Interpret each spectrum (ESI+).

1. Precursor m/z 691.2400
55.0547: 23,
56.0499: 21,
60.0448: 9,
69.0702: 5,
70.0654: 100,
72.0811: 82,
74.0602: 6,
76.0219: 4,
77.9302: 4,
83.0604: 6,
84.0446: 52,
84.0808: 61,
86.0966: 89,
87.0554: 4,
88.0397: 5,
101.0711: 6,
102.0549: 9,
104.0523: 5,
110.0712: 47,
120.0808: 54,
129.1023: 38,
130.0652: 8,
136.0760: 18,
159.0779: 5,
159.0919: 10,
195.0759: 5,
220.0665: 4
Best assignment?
Tentative formulas, best first: C25H43N2O20+ (93% of fragment height). If right, neutral C25H42N2O20, [M+H]+. Assuming C25H43N2O20+: main product ions: 195.0759 C9H11N2O3+, 159.0919 C10H11N2+, 136.0760 C8H10NO+, 130.0652 C9H8N+, 129.1023 C6H13N2O+, 120.0808 C8H10N+, 102.0549 C4H8NO2+, 101.0711 C4H9N2O+, 88.0397 C3H6NO2+, 86.0966 C5H12N+, 84.0808 C5H10N+, 84.0446 C4H6NO+, 83.0604 C4H7N2+, 74.0602 C3H8NO+, 72.0811 C4H10N+, 70.0654 C4H8N+, 69.0702 C5H9+, 60.0448 C2H6NO+, 56.0499 C3H6N+, 55.0547 C4H7+. Retention 284 s.

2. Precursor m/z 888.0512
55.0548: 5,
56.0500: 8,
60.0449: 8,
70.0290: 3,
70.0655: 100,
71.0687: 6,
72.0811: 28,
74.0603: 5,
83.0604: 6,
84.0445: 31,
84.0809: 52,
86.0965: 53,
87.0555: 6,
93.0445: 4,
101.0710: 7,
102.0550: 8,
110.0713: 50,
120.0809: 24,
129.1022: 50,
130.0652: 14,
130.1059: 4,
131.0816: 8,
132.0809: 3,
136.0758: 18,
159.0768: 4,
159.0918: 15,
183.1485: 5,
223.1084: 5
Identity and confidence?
By mass alone: 159.0918 C10H11N2+, 136.0758 C8H10NO+, 131.0816 C5H11N2O2+, 130.0652 C9H8N+, 129.1022 C6H13N2O+, 120.0809 C8H10N+, 110.0713 C5H8N3+, 102.0550 C4H8NO2+, 101.0710 C4H9N2O+, 87.0555 C3H7N2O+, 86.0965 C5H12N+, 84.0809 C5H10N+, 84.0445 C4H6NO+, 83.0604 C4H7N2+, 74.0603 C3H8NO+, 72.0811 C4H10N+, 70.0655 C4H8N+, 60.0449 C2H6NO+, 56.0500 C3H6N+. Commonly read as 159.0918 (tryptophan immonium), 136.0758 (tyrosine immonium), 120.0809 (phenylalanine immonium), though other structures fit. Retention 292 s.

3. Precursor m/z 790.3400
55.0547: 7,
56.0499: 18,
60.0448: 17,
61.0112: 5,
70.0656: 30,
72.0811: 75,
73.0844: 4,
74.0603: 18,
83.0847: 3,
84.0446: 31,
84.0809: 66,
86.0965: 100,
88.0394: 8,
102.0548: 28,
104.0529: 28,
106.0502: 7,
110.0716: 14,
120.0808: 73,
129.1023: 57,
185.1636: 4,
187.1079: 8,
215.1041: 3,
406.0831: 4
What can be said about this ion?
By mass alone: 129.1023 C6H13N2O+, 120.0808 C8H10N+, 110.0716 C5H8N3+, 106.0502 C3H8NO3+, 102.0548 C4H8NO2+, 88.0394 C3H6NO2+, 86.0965 C5H12N+, 84.0809 C5H10N+, 84.0446 C4H6NO+, 74.0603 C3H8NO+, 72.0811 C4H10N+, 70.0656 C4H8N+, 60.0448 C2H6NO+, 56.0499 C3H6N+, 55.0547 C4H7+. Commonly read as 120.0808 (phenylalanine immonium), 86.0965 (leucine or isoleucine immonium), 84.0809 (lysine or pipecolate immonium), though other structures fit. Retention 343 s.

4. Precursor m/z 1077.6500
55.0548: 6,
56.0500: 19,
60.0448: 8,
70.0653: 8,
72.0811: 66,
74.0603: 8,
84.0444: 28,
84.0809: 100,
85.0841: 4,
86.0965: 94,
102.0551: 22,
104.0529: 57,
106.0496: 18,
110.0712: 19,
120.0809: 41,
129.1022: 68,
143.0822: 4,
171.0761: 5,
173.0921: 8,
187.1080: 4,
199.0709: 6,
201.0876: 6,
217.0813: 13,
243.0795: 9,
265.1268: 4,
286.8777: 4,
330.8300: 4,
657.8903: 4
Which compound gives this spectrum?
By mass alone: 173.0921 C7H13N2O3+, 171.0761 C7H11N2O3+, 129.1022 C6H13N2O+, 120.0809 C8H10N+, 110.0712 C5H8N3+, 106.0496 C3H8NO3+, 102.0551 C4H8NO2+, 86.0965 C5H12N+, 84.0809 C5H10N+, 84.0444 C4H6NO+, 74.0603 C3H8NO+, 72.0811 C4H10N+, 70.0653 C4H8N+, 60.0448 C2H6NO+, 56.0500 C3H6N+, 55.0548 C4H7+. Commonly read as 120.0809 (phenylalanine immonium), 110.0712 (histidine immonium), 86.0965 (leucine or isoleucine immonium), though other structures fit. Retention 331 s.

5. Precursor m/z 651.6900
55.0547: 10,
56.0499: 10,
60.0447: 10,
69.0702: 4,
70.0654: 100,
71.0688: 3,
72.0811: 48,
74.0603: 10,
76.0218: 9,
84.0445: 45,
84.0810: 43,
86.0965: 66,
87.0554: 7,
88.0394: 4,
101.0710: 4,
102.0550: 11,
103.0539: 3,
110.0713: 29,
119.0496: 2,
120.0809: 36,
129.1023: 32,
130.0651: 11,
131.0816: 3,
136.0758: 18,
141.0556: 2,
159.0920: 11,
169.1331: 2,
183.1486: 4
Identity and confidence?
By mass alone: 159.0920 C10H11N2+, 136.0758 C8H10NO+, 130.0651 C9H8N+, 129.1023 C6H13N2O+, 120.0809 C8H10N+, 110.0713 C5H8N3+, 102.0550 C4H8NO2+, 87.0554 C3H7N2O+, 86.0965 C5H12N+, 84.0810 C5H10N+, 84.0445 C4H6NO+, 74.0603 C3H8NO+, 72.0811 C4H10N+, 70.0654 C4H8N+, 60.0447 C2H6NO+, 56.0499 C3H6N+, 55.0547 C4H7+. Commonly read as 136.0758 (tyrosine immonium), 120.0809 (phenylalanine immonium), 110.0713 (histidine immonium), though other structures fit. Retention 294 s.

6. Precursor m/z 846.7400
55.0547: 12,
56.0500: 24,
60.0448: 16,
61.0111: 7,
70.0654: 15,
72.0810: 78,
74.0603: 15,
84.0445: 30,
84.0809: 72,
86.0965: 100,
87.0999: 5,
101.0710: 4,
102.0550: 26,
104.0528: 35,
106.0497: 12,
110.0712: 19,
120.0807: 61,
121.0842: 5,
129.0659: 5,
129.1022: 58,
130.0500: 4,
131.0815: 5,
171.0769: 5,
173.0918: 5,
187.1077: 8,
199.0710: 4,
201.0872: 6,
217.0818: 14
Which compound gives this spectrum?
By mass alone: 171.0769 C7H11N2O3+, 131.0815 C5H11N2O2+, 129.1022 C6H13N2O+, 120.0807 C8H10N+, 110.0712 C5H8N3+, 106.0497 C3H8NO3+, 102.0550 C4H8NO2+, 86.0965 C5H12N+, 84.0809 C5H10N+, 84.0445 C4H6NO+, 74.0603 C3H8NO+, 72.0810 C4H10N+, 70.0654 C4H8N+, 60.0448 C2H6NO+, 56.0500 C3H6N+, 55.0547 C4H7+. Commonly read as 120.0807 (phenylalanine immonium), 110.0712 (histidine immonium), 86.0965 (leucine or isoleucine immonium), though other structures fit. Retention 289 s.

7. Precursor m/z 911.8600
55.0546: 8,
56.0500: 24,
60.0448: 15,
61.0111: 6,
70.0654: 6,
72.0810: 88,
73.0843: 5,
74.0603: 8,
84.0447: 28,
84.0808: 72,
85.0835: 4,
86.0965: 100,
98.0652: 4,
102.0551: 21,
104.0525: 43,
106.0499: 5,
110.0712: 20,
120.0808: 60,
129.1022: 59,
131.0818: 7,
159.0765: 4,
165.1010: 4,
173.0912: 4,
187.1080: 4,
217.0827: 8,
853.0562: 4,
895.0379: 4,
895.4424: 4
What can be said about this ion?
By mass alone: 131.0818 C5H11N2O2+, 129.1022 C6H13N2O+, 120.0808 C8H10N+, 110.0712 C5H8N3+, 106.0499 C3H8NO3+, 102.0551 C4H8NO2+, 86.0965 C5H12N+, 84.0808 C5H10N+, 84.0447 C4H6NO+, 74.0603 C3H8NO+, 72.0810 C4H10N+, 70.0654 C4H8N+, 60.0448 C2H6NO+, 56.0500 C3H6N+, 55.0546 C4H7+. Commonly read as 120.0808 (phenylalanine immonium), 110.0712 (histidine immonium), 86.0965 (leucine or isoleucine immonium), though other structures fit. Retention 366 s.

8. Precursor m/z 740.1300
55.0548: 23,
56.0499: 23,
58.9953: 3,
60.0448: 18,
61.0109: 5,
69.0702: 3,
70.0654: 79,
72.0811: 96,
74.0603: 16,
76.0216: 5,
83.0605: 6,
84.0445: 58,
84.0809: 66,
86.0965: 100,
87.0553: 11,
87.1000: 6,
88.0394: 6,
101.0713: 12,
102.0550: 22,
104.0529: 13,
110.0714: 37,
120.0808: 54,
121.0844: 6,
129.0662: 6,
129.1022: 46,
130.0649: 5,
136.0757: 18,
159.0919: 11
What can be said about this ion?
By mass alone: 159.0919 C10H11N2+, 136.0757 C8H10NO+, 129.1022 C6H13N2O+, 129.0662 C5H9N2O2+, 120.0808 C8H10N+, 110.0714 C5H8N3+, 102.0550 C4H8NO2+, 101.0713 C4H9N2O+, 88.0394 C3H6NO2+, 87.0553 C3H7N2O+, 86.0965 C5H12N+, 84.0809 C5H10N+, 84.0445 C4H6NO+, 83.0605 C4H7N2+, 74.0603 C3H8NO+, 72.0811 C4H10N+, 70.0654 C4H8N+, 60.0448 C2H6NO+, 56.0499 C3H6N+, 55.0548 C4H7+. Commonly read as 136.0757 (tyrosine immonium), 120.0808 (phenylalanine immonium), 110.0714 (histidine immonium), though other structures fit. Retention 291 s.

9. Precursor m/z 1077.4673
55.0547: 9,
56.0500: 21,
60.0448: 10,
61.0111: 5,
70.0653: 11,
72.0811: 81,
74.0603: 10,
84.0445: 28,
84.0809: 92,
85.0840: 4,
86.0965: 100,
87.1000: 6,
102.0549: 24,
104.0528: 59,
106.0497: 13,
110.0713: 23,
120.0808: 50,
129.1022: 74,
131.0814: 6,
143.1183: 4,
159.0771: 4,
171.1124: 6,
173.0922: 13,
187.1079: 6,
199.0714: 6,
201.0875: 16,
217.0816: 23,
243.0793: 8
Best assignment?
By mass alone: 173.0922 C7H13N2O3+, 131.0814 C5H11N2O2+, 129.1022 C6H13N2O+, 120.0808 C8H10N+, 110.0713 C5H8N3+, 106.0497 C3H8NO3+, 102.0549 C4H8NO2+, 86.0965 C5H12N+, 84.0809 C5H10N+, 84.0445 C4H6NO+, 74.0603 C3H8NO+, 72.0811 C4H10N+, 70.0653 C4H8N+, 60.0448 C2H6NO+, 56.0500 C3H6N+, 55.0547 C4H7+. Commonly read as 120.0808 (phenylalanine immonium), 110.0713 (histidine immonium), 86.0965 (leucine or isoleucine immonium), though other structures fit. Retention 287 s.

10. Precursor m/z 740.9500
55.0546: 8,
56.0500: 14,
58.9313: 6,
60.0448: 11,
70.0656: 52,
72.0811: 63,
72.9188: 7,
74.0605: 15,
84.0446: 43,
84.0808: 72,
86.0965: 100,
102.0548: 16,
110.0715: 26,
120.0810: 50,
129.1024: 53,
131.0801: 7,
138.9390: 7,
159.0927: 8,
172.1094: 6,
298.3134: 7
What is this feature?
By mass alone: 129.1024 C6H13N2O+, 120.0810 C8H10N+, 110.0715 C5H8N3+, 102.0548 C4H8NO2+, 86.0965 C5H12N+, 84.0808 C5H10N+, 84.0446 C4H6NO+, 74.0605 C3H8NO+, 72.0811 C4H10N+, 70.0656 C4H8N+, 60.0448 C2H6NO+, 56.0500 C3H6N+, 55.0546 C4H7+. Commonly read as 120.0810 (phenylalanine immonium), 110.0715 (histidine immonium), 86.0965 (leucine or isoleucine immonium), though other structures fit. Retention 347 s.

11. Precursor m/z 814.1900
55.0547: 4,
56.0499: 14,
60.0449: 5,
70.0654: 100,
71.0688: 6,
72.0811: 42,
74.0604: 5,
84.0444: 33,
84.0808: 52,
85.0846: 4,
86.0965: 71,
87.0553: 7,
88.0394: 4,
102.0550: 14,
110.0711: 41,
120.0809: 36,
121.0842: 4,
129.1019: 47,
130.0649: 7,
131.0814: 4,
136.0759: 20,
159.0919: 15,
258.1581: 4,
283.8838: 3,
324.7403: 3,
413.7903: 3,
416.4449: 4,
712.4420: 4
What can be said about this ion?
By mass alone: 159.0919 C10H11N2+, 136.0759 C8H10NO+, 130.0649 C9H8N+, 129.1019 C6H13N2O+, 120.0809 C8H10N+, 110.0711 C5H8N3+, 102.0550 C4H8NO2+, 87.0553 C3H7N2O+, 86.0965 C5H12N+, 84.0808 C5H10N+, 84.0444 C4H6NO+, 72.0811 C4H10N+, 70.0654 C4H8N+, 56.0499 C3H6N+. Commonly read as 159.0919 (tryptophan immonium), 136.0759 (tyrosine immonium), 120.0809 (phenylalanine immonium), though other structures fit. Retention 326 s.

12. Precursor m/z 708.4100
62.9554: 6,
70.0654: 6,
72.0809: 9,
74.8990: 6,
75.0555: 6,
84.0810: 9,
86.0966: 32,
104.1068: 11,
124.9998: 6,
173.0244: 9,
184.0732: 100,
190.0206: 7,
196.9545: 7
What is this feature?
A weak lead: PC 26:3;O4, C34H62NO12P, [M+H]+. Estimated probability 0.65. Retention 369 s.
Annotated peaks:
- 184.0732 = C5H15NO4P+
- 124.9998 = C2H6O4P+
- 104.1068 = C5H14NO+
- 86.0966 = C5H12N+
- 84.0810 = C5H10N+
- 72.0809 = C4H10N+
- 70.0654 = C4H8N+

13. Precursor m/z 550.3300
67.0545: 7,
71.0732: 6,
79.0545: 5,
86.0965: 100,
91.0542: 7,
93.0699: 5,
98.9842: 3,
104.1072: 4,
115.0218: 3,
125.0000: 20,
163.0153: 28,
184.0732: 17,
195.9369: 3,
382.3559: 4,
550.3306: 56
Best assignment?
Best ion formula, uncertain: C30H49NO6P+. Likely class: Glycerophospholipids. Estimated probability 0.64. Retention 353 s.
Candidates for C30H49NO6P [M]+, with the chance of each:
- CCC=CCC=CCC=CCC=CCC=CCC=CCCC(=O)OCC1COP(=O)(OCC[N+](C)(C)C)O1 (in silico) 0.09
- none of these 0.91
Annotated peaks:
- 550.3306 = C30H49NO6P+ precursor
- 184.0732 = C5H15NO4P+
- 163.0153 = C5H8O4P+
- 125.0000 = C2H6O4P+
- 104.1072 = C5H14NO+
- 93.0699 = C7H9+
- 91.0542 = C7H7+
- 86.0965 = C5H12N+
- 79.0545 = C6H7+
- 67.0545 = C5H7+

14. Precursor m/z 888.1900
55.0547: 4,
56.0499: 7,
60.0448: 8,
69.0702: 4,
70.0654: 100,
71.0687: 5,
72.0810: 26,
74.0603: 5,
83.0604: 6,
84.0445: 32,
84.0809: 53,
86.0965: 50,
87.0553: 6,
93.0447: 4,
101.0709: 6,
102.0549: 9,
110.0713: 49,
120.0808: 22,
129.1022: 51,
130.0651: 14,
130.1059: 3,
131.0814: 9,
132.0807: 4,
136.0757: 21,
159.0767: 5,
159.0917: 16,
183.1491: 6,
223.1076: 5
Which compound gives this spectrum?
By mass alone: 159.0917 C10H11N2+, 136.0757 C8H10NO+, 131.0814 C5H11N2O2+, 130.0651 C9H8N+, 129.1022 C6H13N2O+, 120.0808 C8H10N+, 110.0713 C5H8N3+, 102.0549 C4H8NO2+, 101.0709 C4H9N2O+, 87.0553 C3H7N2O+, 86.0965 C5H12N+, 84.0809 C5H10N+, 84.0445 C4H6NO+, 83.0604 C4H7N2+, 72.0810 C4H10N+, 70.0654 C4H8N+, 60.0448 C2H6NO+, 56.0499 C3H6N+. Commonly read as 159.0917 (tryptophan immonium), 136.0757 (tyrosine immonium), 120.0808 (phenylalanine immonium), though other structures fit. Retention 279 s.

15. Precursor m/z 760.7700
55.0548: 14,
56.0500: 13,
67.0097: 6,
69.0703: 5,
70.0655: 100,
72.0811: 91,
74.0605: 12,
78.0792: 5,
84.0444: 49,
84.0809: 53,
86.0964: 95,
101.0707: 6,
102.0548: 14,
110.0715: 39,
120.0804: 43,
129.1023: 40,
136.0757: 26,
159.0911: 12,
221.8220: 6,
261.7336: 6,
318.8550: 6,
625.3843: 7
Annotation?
By mass alone: 159.0911 C10H11N2+, 136.0757 C8H10NO+, 129.1023 C6H13N2O+, 120.0804 C8H10N+, 110.0715 C5H8N3+, 102.0548 C4H8NO2+, 101.0707 C4H9N2O+, 86.0964 C5H12N+, 84.0809 C5H10N+, 84.0444 C4H6NO+, 74.0605 C3H8NO+, 72.0811 C4H10N+, 70.0655 C4H8N+, 69.0703 C5H9+, 56.0500 C3H6N+, 55.0548 C4H7+. Commonly read as 136.0757 (tyrosine immonium), 120.0804 (phenylalanine immonium), 110.0715 (histidine immonium), though other structures fit. Retention 300 s.

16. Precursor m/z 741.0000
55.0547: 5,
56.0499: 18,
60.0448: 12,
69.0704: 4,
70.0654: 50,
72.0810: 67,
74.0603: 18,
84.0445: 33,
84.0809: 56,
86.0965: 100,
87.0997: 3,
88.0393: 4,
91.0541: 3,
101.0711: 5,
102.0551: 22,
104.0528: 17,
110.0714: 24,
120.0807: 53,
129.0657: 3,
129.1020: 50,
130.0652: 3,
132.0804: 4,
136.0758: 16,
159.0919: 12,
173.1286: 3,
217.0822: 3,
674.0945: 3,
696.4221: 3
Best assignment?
By mass alone: 159.0919 C10H11N2+, 136.0758 C8H10NO+, 129.1020 C6H13N2O+, 120.0807 C8H10N+, 110.0714 C5H8N3+, 102.0551 C4H8NO2+, 86.0965 C5H12N+, 84.0809 C5H10N+, 84.0445 C4H6NO+, 74.0603 C3H8NO+, 72.0810 C4H10N+, 70.0654 C4H8N+, 60.0448 C2H6NO+, 56.0499 C3H6N+. Commonly read as 136.0758 (tyrosine immonium), 120.0807 (phenylalanine immonium), 110.0714 (histidine immonium), though other structures fit. Retention 320 s.

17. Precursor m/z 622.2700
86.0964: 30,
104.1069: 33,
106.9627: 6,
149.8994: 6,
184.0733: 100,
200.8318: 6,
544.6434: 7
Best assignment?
By mass alone: 104.1069 C5H14NO+, 86.0964 C5H12N+. Commonly read as 104.1069 (choline), though other structures fit. Tentative formulas, best first: C27H44NO15+ (68% of fragment height). Retention 372 s.

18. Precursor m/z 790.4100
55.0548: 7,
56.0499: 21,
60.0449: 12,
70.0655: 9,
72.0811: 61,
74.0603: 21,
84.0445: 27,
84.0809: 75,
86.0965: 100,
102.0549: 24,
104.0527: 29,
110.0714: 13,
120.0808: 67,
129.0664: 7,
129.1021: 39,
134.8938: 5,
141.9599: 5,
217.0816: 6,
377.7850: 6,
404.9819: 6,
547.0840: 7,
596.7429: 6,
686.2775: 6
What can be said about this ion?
By mass alone: 129.1021 C6H13N2O+, 129.0664 C5H9N2O2+, 120.0808 C8H10N+, 110.0714 C5H8N3+, 102.0549 C4H8NO2+, 86.0965 C5H12N+, 84.0809 C5H10N+, 84.0445 C4H6NO+, 74.0603 C3H8NO+, 72.0811 C4H10N+, 70.0655 C4H8N+, 60.0449 C2H6NO+, 56.0499 C3H6N+, 55.0548 C4H7+. Commonly read as 120.0808 (phenylalanine immonium), 86.0965 (leucine or isoleucine immonium), 84.0809 (lysine or pipecolate immonium), though other structures fit. Retention 718 s.

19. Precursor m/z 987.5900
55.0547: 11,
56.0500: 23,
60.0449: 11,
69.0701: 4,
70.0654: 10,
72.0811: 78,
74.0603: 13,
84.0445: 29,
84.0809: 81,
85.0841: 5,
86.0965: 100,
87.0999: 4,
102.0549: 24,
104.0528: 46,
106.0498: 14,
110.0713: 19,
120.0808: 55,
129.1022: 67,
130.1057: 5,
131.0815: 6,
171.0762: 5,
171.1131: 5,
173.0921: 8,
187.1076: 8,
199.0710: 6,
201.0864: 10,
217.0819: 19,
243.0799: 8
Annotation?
By mass alone: 173.0921 C7H13N2O3+, 131.0815 C5H11N2O2+, 129.1022 C6H13N2O+, 120.0808 C8H10N+, 110.0713 C5H8N3+, 106.0498 C3H8NO3+, 102.0549 C4H8NO2+, 86.0965 C5H12N+, 84.0809 C5H10N+, 84.0445 C4H6NO+, 74.0603 C3H8NO+, 72.0811 C4H10N+, 70.0654 C4H8N+, 60.0449 C2H6NO+, 56.0500 C3H6N+, 55.0547 C4H7+. Commonly read as 120.0808 (phenylalanine immonium), 110.0713 (histidine immonium), 86.0965 (leucine or isoleucine immonium), though other structures fit. Retention 285 s.

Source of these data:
Source: Mus musculus
Instrument: Q Exactive
Extract: methanol-water (1:1)
Method: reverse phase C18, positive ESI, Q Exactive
Data set: ABX 3D Mouse Plates 1-16
Tags: 3DMouse
